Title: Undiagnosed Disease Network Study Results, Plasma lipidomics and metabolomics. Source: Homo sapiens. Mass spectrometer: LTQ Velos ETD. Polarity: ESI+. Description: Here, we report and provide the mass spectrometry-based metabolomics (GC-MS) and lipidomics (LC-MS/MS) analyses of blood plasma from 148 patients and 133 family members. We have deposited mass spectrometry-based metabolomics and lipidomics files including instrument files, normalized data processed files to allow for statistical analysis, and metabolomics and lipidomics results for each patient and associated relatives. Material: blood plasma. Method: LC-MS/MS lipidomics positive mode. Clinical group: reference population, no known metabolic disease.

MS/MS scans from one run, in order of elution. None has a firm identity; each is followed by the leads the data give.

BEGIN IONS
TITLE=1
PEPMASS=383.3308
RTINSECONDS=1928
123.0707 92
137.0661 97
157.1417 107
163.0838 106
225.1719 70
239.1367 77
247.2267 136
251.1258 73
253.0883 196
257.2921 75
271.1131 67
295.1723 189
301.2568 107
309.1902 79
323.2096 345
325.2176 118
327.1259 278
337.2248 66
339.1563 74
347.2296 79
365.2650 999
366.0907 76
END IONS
Tentative composition C27H43O+. This scan alone may not settle the call.

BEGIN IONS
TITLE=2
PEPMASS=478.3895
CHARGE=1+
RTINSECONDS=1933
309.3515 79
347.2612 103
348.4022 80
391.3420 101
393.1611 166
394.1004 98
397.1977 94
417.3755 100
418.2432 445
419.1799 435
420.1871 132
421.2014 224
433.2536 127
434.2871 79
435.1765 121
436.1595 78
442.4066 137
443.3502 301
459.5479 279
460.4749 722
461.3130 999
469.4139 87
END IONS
Tentative composition C29H52NO4+. This scan alone may not settle the call.

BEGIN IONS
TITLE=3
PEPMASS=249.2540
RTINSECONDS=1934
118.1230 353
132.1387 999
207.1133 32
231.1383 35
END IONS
Fragments with one fitting formula: 132.1387 C7H18NO+, 118.1230 C6H16NO+.

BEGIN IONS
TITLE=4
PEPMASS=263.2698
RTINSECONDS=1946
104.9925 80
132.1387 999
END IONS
Tentative composition C14H35N2O2+. Confidence 0.74.
Peak assignments: 132.1387: C7H18NO+

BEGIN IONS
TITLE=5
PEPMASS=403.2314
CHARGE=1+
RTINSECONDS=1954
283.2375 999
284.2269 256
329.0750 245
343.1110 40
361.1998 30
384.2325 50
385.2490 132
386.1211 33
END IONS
Tentative composition C20H35O8+. This scan alone may not settle the call. Some main peaks are unassigned, so the spectrum may be mixed.

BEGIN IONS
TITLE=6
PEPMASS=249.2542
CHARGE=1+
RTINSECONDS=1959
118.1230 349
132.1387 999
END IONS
Fragments with one fitting formula: 132.1387 C7H18NO+, 118.1230 C6H16NO+.

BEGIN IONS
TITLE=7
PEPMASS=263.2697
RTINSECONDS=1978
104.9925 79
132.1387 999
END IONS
Tentative composition C14H35N2O2+. Confidence 0.74.
Peak assignments: 132.1387: C7H18NO+

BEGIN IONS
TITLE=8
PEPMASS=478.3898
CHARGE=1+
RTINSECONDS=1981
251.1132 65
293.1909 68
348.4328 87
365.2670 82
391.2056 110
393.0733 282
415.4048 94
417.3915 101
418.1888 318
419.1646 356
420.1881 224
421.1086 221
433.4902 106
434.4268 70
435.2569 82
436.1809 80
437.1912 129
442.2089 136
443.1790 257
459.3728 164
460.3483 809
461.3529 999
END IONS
Tentative composition C29H52NO4+.
